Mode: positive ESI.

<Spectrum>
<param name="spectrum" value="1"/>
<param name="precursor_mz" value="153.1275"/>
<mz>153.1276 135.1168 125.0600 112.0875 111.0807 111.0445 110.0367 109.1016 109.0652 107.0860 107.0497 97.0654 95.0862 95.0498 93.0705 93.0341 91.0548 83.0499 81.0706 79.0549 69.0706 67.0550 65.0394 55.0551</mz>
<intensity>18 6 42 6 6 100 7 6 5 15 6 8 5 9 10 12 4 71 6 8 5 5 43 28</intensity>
<ion>"C10H17O+ (precursor)" "C10H15+ (H2O lost)" "" "" "C7H11O+ (C3H6 lost)" "" "" "C8H13+ (C2H4O lost)" "C7H9O+ (C3H8 lost)" "C8H11+ (C2H6O lost)" "" "C6H9O+ (C4H8 lost)" "C7H11+ (C3H6O lost)" "C6H7O+ (C4H10 lost)" "C7H9+ (C3H8O lost)" "" "C7H7+ (C3H10O lost)" "C5H7O+ (C5H10 lost)" "C6H9+ (C4H8O lost)" "C6H7+ (C4H10O lost)" "C5H9+ (C5H8O lost)" "C5H7+ (C5H10O lost)" "C5H5+ (C5H12O lost)" "C4H7+ (C6H10O lost)"</ion>
</Spectrum>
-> Ion formula C10H17O+; adduct and structure open. (p = 1.00). Collision energy 27.5.

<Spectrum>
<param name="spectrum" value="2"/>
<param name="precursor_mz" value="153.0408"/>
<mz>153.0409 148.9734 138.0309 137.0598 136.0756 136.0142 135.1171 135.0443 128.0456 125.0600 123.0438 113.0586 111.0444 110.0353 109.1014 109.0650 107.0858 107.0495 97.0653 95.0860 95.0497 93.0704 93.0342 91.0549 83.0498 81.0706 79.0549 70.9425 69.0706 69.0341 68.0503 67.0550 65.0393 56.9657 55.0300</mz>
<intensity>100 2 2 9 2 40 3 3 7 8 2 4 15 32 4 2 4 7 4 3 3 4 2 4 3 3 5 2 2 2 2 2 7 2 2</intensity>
<ion>"C5H5N4O2+ (precursor)" "" "" "" "" "" "" "" "" "" "" "" "" "C4H4N3O+ (HNCO lost)" "" "" "" "" "" "" "" "" "" "" "" "" "" "" "" "" "" "" "" "" "C2H3N2+ (C3H2N2O2 lost)"</ion>
</Spectrum>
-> Tentatively Oxypurinol, O=c1nc2[nH][nH]cc-2c(=O)[nH]1 (C5H4N4O2, [M+H]+). (p = 0.58). Collision energy 27.5.
Chance of each structure for C5H4N4O2 [M+H]+: Oxypurinol, O=c1nc2[nH][nH]cc-2c(=O)[nH]1: 0.58; 3,7-dihydropyrazolo[3,4-d]pyrimidine-4,6-dione, O=c1[nH]c2c(c(=O)[nH]1)CN=N2: 0.03; something else: 0.39

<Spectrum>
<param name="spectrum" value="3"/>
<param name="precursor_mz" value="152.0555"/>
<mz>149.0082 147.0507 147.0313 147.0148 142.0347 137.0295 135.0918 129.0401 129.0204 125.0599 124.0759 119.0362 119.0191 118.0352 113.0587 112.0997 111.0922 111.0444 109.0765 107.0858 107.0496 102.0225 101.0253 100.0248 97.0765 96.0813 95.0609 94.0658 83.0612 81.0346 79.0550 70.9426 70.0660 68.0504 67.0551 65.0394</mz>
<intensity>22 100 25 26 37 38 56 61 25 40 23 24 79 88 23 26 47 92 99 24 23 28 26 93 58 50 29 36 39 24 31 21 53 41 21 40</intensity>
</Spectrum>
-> By mass alone: 97.0765 C5H9N2+, 94.0658 C6H8N+, 79.0550 C6H7+. Collision energy 27.5.

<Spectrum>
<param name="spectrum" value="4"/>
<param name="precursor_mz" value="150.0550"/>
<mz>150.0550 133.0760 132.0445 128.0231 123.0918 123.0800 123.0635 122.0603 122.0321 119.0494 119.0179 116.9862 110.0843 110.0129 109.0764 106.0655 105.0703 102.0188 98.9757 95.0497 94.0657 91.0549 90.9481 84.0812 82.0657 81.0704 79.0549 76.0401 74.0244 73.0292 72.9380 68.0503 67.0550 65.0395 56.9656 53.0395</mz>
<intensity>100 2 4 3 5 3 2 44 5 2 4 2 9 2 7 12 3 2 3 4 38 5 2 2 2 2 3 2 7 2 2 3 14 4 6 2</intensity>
<ion>"C8H8NO2+ (precursor)" "" "C8H6NO+ (H2O lost)" "" "" "" "" "C7H8NO+ (CO lost)" "" "" "" "" "" "" "" "C7H8N+ (CO2 lost)" "" "" "" "C6H7O+ (C2HNO lost)" "C6H8N+ (C2O2 lost)" "C7H7+ (CHNO2 lost)" "" "" "" "" "C6H7+ (C2HNO2 lost)" "" "C2H4NO2+ (C6H4 lost)" "C3H5O2+ (C5H3N lost)" "" "C4H6N+ (C4H2O2 lost)" "C5H7+ (C3HNO2 lost)" "C5H5+ (C3H3NO2 lost)" "" "C4H5+ (C4H3NO2 lost)"</ion>
</Spectrum>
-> Ion formula C8H8NO2+; adduct and structure open. (p = 1.00). Collision energy 27.5.
Chance of each structure: Pyridoxal, Cc1ncc(CO)c(C=O)c1O as [M+H-H2O]+: 0.20; 4,7-dihydro-3H-indole-5,6-dione, O=C1CC2=C(CC1=O)N=CC2 as [M+H]+: 0.04; 4-Methyl-3-hydroxyanthranilic acid, Cc1ccc(C(=O)O)c(N)c1O as [M+H-H2O]+: 0.03; something else: 0.73

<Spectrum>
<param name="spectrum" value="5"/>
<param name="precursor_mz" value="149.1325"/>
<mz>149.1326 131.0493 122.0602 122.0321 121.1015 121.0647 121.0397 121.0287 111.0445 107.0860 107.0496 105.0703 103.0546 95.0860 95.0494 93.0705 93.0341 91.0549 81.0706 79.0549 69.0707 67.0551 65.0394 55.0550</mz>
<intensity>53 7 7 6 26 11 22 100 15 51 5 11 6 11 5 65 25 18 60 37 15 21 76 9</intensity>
<ion>"C11H17+ (precursor)" "" "" "" "C9H13+ (C2H4 lost)" "" "" "" "" "C8H11+ (C3H6 lost)" "" "C8H9+ (C3H8 lost)" "" "C7H11+ (C4H6 lost)" "" "C7H9+ (C4H8 lost)" "" "C7H7+ (C4H10 lost)" "C6H9+ (C5H8 lost)" "C6H7+ (C5H10 lost)" "C5H9+ (C6H8 lost)" "C5H7+ (C6H10 lost)" "C5H5+ (C6H12 lost)" "C4H7+ (C7H10 lost)"</ion>
</Spectrum>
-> Ion formula C11H17+; adduct and structure open. (p = 1.00). Collision energy 27.5.

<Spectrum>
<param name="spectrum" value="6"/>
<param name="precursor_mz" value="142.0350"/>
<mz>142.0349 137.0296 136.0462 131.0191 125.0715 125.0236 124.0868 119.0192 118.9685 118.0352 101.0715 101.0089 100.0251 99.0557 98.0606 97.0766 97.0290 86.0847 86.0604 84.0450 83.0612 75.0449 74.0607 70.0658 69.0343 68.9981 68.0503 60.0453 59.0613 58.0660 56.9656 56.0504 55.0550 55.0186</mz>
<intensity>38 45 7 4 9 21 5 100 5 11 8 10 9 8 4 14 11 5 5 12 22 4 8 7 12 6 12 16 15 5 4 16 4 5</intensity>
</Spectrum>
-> Unassigned. Collision energy 27.5.

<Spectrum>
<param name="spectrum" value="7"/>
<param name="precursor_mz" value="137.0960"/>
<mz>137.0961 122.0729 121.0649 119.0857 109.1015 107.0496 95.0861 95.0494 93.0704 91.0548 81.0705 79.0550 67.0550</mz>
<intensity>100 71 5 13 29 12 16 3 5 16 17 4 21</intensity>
<ion>"C9H13O+ (precursor)" "C8H10O+•" "C8H9O+ (CH4 lost)" "C9H11+ (H2O lost)" "C8H13+ (CO lost)" "C7H7O+ (C2H6 lost)" "C7H11+ (C2H2O lost)" "C6H7O+ (C3H6 lost)" "C7H9+ (C2H4O lost)" "C7H7+ (C2H6O lost)" "C6H9+ (C3H4O lost)" "C6H7+ (C3H6O lost)" "C5H7+ (C4H6O lost)"</ion>
</Spectrum>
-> Ion C9H13O+, likely [M+H]+ of C9H12O; structure open. (p = 0.89). Collision energy 27.5.
Chance of each structure for C9H12O [M+H]+: 2,4,4-trimethylcyclohexa-2,5-dien-1-one, CC1=CC(C)(C)C=CC1=O: 0.22; 2,3,6-Trimethylphenol, Cc1ccc(C)c(O)c1C: 0.15; 2,3,5-trimethylphenol, Cc1cc(C)c(C)c(O)c1: 0.09; 2,3,4-trimethylcyclohexa-2,5-dien-1-one, CC1=C(C)C(C)C=CC1=O: 0.06; 3,4,5-trimethylphenol, Cc1cc(O)cc(C)c1C: 0.06; something else: 0.42

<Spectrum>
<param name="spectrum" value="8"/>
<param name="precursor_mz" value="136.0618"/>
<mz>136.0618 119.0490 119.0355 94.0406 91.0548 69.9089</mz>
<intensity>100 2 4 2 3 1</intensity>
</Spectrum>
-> Ion formula C5H6N5+; adduct and structure open. Collision energy 27.5.

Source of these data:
Source given for the study: Musa balbisiana
MS platform: Q Exactive
Study: Reference metabolome of Musa balbisiana, several tissues, redundant spectra removed
